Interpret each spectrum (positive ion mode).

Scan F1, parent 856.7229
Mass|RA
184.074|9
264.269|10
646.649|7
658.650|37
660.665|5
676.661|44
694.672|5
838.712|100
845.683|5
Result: Tentatively the lipid HexCer 44:1;O3 (C50H97NO9, [M+H]+). Observed at 8.8 min.
Peak formulas, by exact mass: 264.269: C18H34N+; 646.649: C43H84NO2+; 658.650: C44H84NO2+; 660.665: C44H86NO2+; 676.661: C44H86NO3+; 694.672: C44H88NO4+; 838.712: C50H96NO8+

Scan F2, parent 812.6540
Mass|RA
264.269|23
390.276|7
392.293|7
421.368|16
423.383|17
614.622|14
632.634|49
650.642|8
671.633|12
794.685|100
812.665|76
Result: The ion is C47H91NO7P+. Class: Glycerophospholipids. Observed at 8.8 min.
Peak formulas, by exact mass: 264.269: C18H34N+; 390.276: C20H41NO4P+; 421.368: C27H49O3+; 423.383: C27H51O3+; 614.622: C42H80NO+; 632.634: C42H82NO2+; 671.633: C45H83O3+

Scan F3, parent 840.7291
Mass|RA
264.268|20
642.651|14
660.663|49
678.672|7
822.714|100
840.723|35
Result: The ion is C50H98NO8+. Observed at 8.9 min.

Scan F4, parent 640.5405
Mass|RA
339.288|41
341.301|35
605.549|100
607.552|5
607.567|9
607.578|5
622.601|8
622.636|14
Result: Likely inorganic or metal-containing ion. Observed at 8.9 min.

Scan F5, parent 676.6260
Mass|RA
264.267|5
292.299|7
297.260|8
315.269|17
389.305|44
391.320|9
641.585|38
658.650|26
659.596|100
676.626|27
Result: Ion formula probably C43H82NO4+. Observed at 8.9 min.
Peak formulas, by exact mass: 292.299: C20H38N+; 297.260: C22H33+; 315.269: C22H35O+; 391.320: C25H43O3+; 641.585: C43H77O3+; 659.596: C43H79O4+; 676.626: C43H82NO4+ (precursor)

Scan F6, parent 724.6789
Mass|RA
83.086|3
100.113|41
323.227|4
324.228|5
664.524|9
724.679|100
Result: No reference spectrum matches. No formula scored well. Small ions: 100.113 C6H14N+, 83.086 C6H11+. Observed at 8.9 min.

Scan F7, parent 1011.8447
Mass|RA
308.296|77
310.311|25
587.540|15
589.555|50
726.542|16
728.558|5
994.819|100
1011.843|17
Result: C59H116N2O8P+; most likely C59H112NO8P as [M+NH4]+. No structure assigned. Observed at 8.9 min.
Peak formulas, by exact mass: 308.296: C20H38NO+; 310.311: C20H40NO+; 726.542: C41H77NO7P+; 728.558: C41H79NO7P+; 994.819: C59H113NO8P+; 1011.843: C59H116N2O8P+ (precursor)
Ranked candidates for C59H112NO8P [M+NH4]+: CCCCCC=CCC=CCCCCCCCC(=O)OC(COCCCCCCCCCCCCCCCCCC)COP(=O)(O)OCCNC(=O)CCCCCCCC=CCCCCCCCC: 0.27; other: 0.73

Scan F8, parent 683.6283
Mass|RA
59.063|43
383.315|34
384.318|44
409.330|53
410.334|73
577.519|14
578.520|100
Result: Ion formula probably C44H84NaO3+. This ion alone may not settle the call. Much of the strong signal is not assigned to this ion. Observed at 9.0 min.

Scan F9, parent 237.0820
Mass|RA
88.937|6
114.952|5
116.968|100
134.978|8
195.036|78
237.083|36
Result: Likely calcium adduct ion: CaC8H21O3S+. Observed at 9.2 min.

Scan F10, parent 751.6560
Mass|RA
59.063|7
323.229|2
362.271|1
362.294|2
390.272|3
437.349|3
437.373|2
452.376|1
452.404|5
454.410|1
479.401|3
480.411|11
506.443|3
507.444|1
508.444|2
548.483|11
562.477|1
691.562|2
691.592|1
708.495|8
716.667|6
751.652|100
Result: The ion is C45H87N2O6+. This ion alone may not settle the call. Observed at 9.4 min.

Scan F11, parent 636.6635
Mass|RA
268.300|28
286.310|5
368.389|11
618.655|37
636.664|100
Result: [M+H]+ of C42H85NO2; a weak lead is N-[(2S,3R)-3-hydroxyoctadecan-2-yl]tetracosanamide, CCCCCCCCCCCCCCCCCCCCCCCC(=O)NC(C)C(O)CCCCCCCCCCCCCCC or something close to it. Observed at 9.4 min.
Peak formulas, by exact mass: 268.300: C18H38N+; 286.310: C18H40NO+; 368.389: C24H50NO+; 618.655: C42H84NO+; 636.664: C42H86NO2+ (precursor)
Ranked candidates for C42H85NO2 [M+H]+: N-[(2S,3R)-3-hydroxyoctadecan-2-yl]tetracosanamide, CCCCCCCCCCCCCCCCCCCCCCCC(=O)NC(C)C(O)CCCCCCCCCCCCCCC: 0.53; N-(1-hydroxyoctadecan-2-yl)tetracosanamide, CCCCCCCCCCCCCCCCCCCCCCCC(=O)NC(CO)CCCCCCCCCCCCCCCC: 0.05; other: 0.42

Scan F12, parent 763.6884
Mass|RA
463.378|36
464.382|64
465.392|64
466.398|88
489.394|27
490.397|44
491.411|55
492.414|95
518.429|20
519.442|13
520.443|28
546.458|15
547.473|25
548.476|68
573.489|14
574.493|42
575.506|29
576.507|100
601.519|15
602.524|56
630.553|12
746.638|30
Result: Ion formula probably C47H91N2O5+. This ion alone may not settle the call. Observed at 9.4 min.

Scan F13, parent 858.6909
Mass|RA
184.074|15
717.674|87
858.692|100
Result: Ion formula probably C49H97NO8P+. Class: Glycerophospholipids. Observed at 9.4 min.
Peak formulas, by exact mass: 184.074: C5H15NO4P+; 717.674: C47H89O4+; 858.692: C49H97NO8P+ (precursor)

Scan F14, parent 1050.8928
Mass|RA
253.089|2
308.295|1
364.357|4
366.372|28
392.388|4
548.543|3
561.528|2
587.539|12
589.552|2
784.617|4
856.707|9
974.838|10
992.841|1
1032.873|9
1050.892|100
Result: C63H120NO10+; most likely C63H119NO10 as [M+H]+. No structure assigned. This scan alone may not settle the call. Observed at 9.4 min.
Peak formulas, by exact mass: 308.295: C20H38NO+; 364.357: C24H46NO+; 366.372: C24H48NO+; 392.388: C26H50NO+; 587.539: C39H71O3+; 974.838: C60H112NO8+; 1050.892: C63H120NO10+ (precursor)
Ranked candidates for C63H119NO10 [M+H]+: CCCCCCCCC=CCCCCCC(=O)OC1C(OCC(NC(=O)C(O)CCCCCCCCCCCCCCCCCCCCCC)C(O)C=CCCCCCCCCCCCC)OC(CO)C(O)C1O: 0.27; CCCCCCCCCC=CCCCCCC(=O)OC1C(OCC(NC(=O)C(O)CCCCCCCCCCCCCCCCCCCC)C(O)C=CCCCCCCCCCCCCC)OC(CO)C(O)C1O: 0.03; other: 0.70

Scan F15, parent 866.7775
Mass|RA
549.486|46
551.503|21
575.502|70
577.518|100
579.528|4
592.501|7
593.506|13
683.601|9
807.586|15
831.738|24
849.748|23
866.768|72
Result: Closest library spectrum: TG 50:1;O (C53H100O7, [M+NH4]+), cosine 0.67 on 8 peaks; too weak to name it. No formula scored well. Observed at 9.5 min.

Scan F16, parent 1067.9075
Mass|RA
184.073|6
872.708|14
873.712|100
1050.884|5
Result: Ion formula probably C63H124N2O8P+. Observed at 9.5 min.
Peak formulas, by exact mass: 184.073: C5H15NO4P+; 872.708: C50H99NO8P+; 873.712: C49H98N2O8P+; 1050.884: C63H121NO8P+

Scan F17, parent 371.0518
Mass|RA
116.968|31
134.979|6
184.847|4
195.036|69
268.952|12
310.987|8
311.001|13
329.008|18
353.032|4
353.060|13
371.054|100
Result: Likely metal adduct ion. This scan alone may not settle the call. Observed at 9.5 min.

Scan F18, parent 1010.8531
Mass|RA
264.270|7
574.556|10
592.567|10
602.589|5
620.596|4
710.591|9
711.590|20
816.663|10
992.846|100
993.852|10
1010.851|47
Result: [M+H]+ of C60H115NO10; a weak lead is CCCCCCCCCCCC=CC(O)C(COC1OC(CO)C(O)C(O)C1OC(=O)CCCCCCCCCCCCCCC)NC(=O)C(O)CCCCCCCCCCCCCCCCCCCC or something close to it. Class: Sphingolipids. Observed at 9.6 min.
Peak formulas, by exact mass: 264.270: C18H34N+; 574.556: C38H72NO2+; 592.567: C38H74NO3+; 602.589: C40H76NO2+; 620.596: C40H78NO3+; 710.591: C42H80NO7+; 816.663: C46H90NO10+; 992.846: C60H114NO9+; 1010.851: C60H116NO10+ (precursor)
Ranked candidates for C60H115NO10 [M+H]+: CCCCCCCCCCCCCC=CC(O)C(COC1OC(CO)C(O)C(O)C1OC(=O)CCCCCCCCCCCCCCC)NC(=O)C(O)CCCCCCCCCCCCCCCCCC: 0.27; CCCCCCCCCCCC=CC(O)C(COC1OC(CO)C(O)C(O)C1OC(=O)CCCCCCCCCCCCCCC)NC(=O)C(O)CCCCCCCCCCCCCCCCCCCC: 0.03; other: 0.70

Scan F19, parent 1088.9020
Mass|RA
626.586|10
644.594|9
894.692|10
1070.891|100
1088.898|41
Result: C66H122NO10+; most likely C66H121NO10 as [M+H]+. No structure assigned. Class: Sphingolipids. Observed at 9.6 min.
Peak formulas, by exact mass: 626.586: C42H76NO2+; 1070.891: C66H120NO9+; 1088.898: C66H122NO10+ (precursor)
Ranked candidates for C66H121NO10 [M+H]+: CCCCCC=CCC=CCCCCCCCCCCCCC(O)C(=O)NC(COC1OC(CO)C(O)C(O)C1OC(=O)CCCCCCCCCC=CCCCCCC)C(O)C=CCCCCCCCCCCCCC: 0.28; CCCCCC=CCC=CCCCCCCCCCCCCCCC(O)C(=O)NC(COC1OC(CO)C(O)C(O)C1OC(=O)CCCCCCCCCC=CCCCCCC)C(O)C=CCCCCCCCCCCC: 0.04; other: 0.68

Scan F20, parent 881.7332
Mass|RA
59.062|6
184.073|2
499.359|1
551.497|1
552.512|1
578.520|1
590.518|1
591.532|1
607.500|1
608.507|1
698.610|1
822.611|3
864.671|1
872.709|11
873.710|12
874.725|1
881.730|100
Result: Ion formula probably C55H97N2O6+. This ion alone may not settle the call. Observed at 9.6 min.

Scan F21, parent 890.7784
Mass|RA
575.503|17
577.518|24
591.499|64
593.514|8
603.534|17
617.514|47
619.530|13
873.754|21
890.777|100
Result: Ion formula probably C55H104NO7+. Observed at 9.6 min.
Peak formulas, by exact mass: 575.503: C37H67O4+; 577.518: C37H69O4+; 591.499: C37H67O5+; 593.514: C37H69O5+; 603.534: C39H71O4+; 617.514: C39H69O5+; 619.530: C39H71O5+; 873.754: C55H101O7+; 890.777: C55H104NO7+ (precursor)

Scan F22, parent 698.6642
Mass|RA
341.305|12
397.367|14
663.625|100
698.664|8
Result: The ion is C43H88NO5+. Observed at 9.6 min.

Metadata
Source: Mus musculus
Genotype: wild type
Treatment: control diet
Method: QTOF positive mode
Time: 36 weeks of age
Material: sciatic nerve
Strain: BKS (C57BLKS/J)
Project: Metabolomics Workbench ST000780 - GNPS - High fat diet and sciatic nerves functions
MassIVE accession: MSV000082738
